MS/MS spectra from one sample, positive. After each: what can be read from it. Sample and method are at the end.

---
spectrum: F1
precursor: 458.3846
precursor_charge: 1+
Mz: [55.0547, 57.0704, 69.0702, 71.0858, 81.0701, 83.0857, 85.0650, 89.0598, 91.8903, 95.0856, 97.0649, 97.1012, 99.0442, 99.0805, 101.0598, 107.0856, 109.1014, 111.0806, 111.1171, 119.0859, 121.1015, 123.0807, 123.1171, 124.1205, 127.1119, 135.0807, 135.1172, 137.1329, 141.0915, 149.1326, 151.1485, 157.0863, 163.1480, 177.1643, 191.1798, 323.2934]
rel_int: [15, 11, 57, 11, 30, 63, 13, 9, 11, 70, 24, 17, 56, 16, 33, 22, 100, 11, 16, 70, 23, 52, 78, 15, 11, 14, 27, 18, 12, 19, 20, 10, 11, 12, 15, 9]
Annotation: Ion C26H52NO5+, likely [M+NH4]+ of C26H48O5; structure open. Eluted at 361 s.

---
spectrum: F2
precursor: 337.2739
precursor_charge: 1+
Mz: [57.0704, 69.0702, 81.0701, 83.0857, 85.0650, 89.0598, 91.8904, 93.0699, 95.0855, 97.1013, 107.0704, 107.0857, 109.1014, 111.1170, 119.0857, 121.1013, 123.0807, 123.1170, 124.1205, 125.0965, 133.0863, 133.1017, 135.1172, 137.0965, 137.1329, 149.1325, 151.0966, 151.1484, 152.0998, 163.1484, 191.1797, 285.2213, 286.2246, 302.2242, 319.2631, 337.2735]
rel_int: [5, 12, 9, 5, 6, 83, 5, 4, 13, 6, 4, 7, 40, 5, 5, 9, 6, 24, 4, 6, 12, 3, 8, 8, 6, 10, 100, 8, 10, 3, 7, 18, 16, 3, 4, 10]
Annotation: Ion formula C21H37O3+; adduct and structure open. Eluted at 359 s.

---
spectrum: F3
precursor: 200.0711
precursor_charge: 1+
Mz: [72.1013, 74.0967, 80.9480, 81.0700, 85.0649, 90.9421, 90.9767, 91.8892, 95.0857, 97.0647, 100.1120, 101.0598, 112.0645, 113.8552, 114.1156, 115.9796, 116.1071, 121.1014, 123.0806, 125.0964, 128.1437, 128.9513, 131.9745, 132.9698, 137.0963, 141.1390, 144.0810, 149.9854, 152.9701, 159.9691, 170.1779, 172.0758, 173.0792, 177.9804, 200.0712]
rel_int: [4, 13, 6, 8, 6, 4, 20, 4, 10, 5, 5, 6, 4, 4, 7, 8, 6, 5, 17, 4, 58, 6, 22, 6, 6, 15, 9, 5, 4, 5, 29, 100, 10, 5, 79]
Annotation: Neutral losses: CO to 172.0758. Ion formula probably C12H10NO2+. This spectrum alone may not be enough to confirm it. Much of the strong signal is not assigned to this ion. Eluted at 364 s.

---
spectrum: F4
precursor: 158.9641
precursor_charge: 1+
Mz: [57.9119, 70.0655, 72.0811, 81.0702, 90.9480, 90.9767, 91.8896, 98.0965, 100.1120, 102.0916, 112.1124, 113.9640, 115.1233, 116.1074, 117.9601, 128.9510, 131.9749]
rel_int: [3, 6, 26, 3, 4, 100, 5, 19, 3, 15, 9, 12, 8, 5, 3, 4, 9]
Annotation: Likely inorganic or metal-containing ion. A better scan would help confirm this. Eluted at 357 s.

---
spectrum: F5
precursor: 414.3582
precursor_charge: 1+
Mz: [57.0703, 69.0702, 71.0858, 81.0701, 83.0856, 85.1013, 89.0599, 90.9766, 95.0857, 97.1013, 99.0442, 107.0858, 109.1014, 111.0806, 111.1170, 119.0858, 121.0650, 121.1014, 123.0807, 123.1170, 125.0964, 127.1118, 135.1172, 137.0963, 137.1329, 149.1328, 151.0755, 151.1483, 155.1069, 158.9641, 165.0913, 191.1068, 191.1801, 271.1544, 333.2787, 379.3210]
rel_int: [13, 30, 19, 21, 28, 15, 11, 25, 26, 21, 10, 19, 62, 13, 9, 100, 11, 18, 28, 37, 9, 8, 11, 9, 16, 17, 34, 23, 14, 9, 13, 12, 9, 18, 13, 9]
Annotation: Ion C24H48NO4+, likely [M+NH4]+ of C24H44O4; structure open. A better scan would help confirm this. Eluted at 356 s.

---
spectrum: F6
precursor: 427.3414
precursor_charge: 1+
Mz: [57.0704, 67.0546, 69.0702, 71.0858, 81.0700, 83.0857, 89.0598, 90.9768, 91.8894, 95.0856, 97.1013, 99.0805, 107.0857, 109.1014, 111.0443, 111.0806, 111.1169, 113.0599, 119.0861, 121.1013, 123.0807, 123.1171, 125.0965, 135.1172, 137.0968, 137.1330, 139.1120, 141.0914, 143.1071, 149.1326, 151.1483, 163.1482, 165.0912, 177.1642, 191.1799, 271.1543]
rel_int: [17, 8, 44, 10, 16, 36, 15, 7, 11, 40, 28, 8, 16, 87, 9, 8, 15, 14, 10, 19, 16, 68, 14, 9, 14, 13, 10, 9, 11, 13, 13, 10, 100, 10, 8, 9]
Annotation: Ion formula probably C25H47O5+. Eluted at 363 s.

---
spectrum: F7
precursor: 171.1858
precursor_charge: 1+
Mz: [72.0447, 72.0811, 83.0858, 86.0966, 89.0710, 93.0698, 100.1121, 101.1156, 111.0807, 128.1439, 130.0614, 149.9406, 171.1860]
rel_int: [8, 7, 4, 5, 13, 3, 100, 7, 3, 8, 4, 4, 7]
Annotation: Ion C10H23N2+, likely [M+H]+ of C10H22N2; structure open. Eluted at 364 s.

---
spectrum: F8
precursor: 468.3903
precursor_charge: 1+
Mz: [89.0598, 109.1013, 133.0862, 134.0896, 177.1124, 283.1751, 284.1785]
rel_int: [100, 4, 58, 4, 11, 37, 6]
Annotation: Ion C24H54NO7+, likely [M+NH4]+ of C24H50O7; structure open. Eluted at 355 s.
Possible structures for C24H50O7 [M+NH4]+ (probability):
- Hexaethylene glycol monododecyl ether, CCCCCCCCCCCCOCCOCCOCCOCCOCCOCCO 0.38
- CCCCCCCCCCC(C)OCCOCCOCCOCCOCCOCCO (in silico) 0.05
- none of these 0.57

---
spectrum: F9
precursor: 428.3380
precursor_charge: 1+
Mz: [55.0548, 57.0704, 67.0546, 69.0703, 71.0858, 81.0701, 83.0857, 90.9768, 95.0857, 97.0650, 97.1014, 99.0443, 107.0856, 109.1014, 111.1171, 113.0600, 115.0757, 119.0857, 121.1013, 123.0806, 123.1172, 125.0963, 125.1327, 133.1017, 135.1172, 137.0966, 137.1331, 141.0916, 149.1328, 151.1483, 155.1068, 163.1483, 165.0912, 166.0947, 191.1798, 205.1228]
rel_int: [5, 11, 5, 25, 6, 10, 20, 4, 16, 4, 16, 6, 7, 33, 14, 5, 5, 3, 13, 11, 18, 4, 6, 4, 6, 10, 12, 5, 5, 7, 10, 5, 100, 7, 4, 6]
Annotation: Ion C24H46NO5+, likely [M+NH4]+ of C24H42O5; structure open. A better scan would help confirm this. Eluted at 361 s.

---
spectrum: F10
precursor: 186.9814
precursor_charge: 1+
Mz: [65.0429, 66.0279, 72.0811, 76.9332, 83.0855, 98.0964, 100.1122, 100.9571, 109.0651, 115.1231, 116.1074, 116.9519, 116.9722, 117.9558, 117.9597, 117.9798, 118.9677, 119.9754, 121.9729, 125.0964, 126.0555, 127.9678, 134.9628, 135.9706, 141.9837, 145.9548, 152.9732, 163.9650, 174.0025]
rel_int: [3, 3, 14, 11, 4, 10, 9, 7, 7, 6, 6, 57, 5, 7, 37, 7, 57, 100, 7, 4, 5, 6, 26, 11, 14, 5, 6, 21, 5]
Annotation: Likely inorganic or metal-containing ion. Eluted at 361 s.

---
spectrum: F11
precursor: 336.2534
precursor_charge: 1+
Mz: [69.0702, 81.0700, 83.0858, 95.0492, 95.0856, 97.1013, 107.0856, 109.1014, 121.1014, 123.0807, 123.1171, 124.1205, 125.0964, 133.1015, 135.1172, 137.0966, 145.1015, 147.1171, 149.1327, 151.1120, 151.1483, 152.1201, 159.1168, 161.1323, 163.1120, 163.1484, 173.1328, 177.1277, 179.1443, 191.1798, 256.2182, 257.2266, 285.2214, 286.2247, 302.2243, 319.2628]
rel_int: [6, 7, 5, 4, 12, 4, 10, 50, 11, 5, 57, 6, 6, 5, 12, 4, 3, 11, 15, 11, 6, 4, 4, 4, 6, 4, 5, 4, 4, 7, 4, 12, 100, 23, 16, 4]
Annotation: Ion C20H34NO3+, likely [M+NH4]+ of C20H30O3; structure open. Eluted at 355 s.

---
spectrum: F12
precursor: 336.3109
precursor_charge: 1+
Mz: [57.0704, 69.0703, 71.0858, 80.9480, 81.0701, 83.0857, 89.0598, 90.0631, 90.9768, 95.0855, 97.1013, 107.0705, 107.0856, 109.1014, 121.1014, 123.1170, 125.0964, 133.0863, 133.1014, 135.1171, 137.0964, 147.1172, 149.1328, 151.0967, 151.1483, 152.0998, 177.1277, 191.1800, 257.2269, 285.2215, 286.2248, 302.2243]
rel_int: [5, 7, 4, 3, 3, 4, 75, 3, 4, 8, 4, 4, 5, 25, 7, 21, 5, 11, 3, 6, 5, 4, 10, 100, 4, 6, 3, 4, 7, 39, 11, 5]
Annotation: Likely Triethylene Glycol Monododecyl Ether, CCCCCCCCCCCCOCCOCCOCCO or a close isomer (C18H38O4, [M+NH4]+). Eluted at 359 s.
Possible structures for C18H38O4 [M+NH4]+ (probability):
- Triethylene Glycol Monododecyl Ether, CCCCCCCCCCCCOCCOCCOCCO 0.50
- none of these 0.50

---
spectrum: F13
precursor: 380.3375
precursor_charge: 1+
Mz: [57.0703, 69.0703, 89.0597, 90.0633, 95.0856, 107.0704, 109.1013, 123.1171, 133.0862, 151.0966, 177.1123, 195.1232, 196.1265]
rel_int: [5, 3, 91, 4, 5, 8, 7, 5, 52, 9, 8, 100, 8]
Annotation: Tentatively 3,6,9,12-Tetraoxatetracosan-1-ol, CCCCCCCCCCCCOCCOCCOCCOCCO or a related isomer (C20H42O5, [M+NH4]+). Class: Organooxygen compounds. Eluted at 358 s.
Possible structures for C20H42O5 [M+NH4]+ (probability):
- 3,6,9,12-Tetraoxatetracosan-1-ol, CCCCCCCCCCCCOCCOCCOCCOCCO 0.69
- 2-[2-[2-(2-dodecan-2-yloxyethoxy)ethoxy]ethoxy]ethanol, CCCCCCCCCCC(C)OCCOCCOCCOCCO 0.09
- 2-[2-[2-(2-dodecan-3-yloxyethoxy)ethoxy]ethoxy]ethanol, CCCCCCCCCC(CC)OCCOCCOCCOCCO 0.06
- none of these 0.16

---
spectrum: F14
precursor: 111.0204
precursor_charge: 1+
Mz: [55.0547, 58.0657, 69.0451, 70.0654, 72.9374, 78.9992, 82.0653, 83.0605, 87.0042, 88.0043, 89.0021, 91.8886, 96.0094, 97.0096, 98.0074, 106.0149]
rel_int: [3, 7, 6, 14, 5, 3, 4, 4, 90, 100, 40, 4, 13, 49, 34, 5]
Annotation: Unassigned. Eluted at 363 s.

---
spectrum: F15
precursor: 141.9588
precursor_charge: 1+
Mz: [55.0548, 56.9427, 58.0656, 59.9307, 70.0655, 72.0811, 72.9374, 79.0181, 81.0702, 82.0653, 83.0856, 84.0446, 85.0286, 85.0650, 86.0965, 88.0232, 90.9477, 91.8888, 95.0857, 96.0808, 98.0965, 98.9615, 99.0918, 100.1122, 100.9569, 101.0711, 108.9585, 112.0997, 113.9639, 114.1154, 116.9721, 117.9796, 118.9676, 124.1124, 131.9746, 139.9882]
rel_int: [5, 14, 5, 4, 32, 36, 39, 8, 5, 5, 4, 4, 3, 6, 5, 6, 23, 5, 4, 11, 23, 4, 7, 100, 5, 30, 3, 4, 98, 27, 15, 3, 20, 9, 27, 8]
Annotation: Neutral losses: CO to 113.9639. Eluted at 361 s.

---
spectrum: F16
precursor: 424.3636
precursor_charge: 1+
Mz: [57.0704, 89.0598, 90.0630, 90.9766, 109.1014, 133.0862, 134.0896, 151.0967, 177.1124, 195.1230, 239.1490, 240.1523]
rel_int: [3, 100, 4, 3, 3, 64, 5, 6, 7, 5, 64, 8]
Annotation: Likely Laureth-5, CCCCCCCCCCCCOCCOCCOCCOCCOCCO or a close isomer (C22H46O6, [M+NH4]+). Eluted at 357 s.
Possible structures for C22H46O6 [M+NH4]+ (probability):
- Laureth-5, CCCCCCCCCCCCOCCOCCOCCOCCOCCO 0.49
- CCCCCCCCCCC(C)OCCOCCOCCOCCOCCO 0.17
- CCCCCCCCCC(CC)OCCOCCOCCOCCOCCO 0.09
- CCCCCCCC(CCCC)OCCOCCOCCOCCOCCO 0.04
- none of these 0.21

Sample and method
Source: Mus musculus
Acquired on: Q Exactive
Treatment: mono-colonized with Collinsella aerofaciens
Material: feces
Project: Mono-Colonized GF Reporter Mice
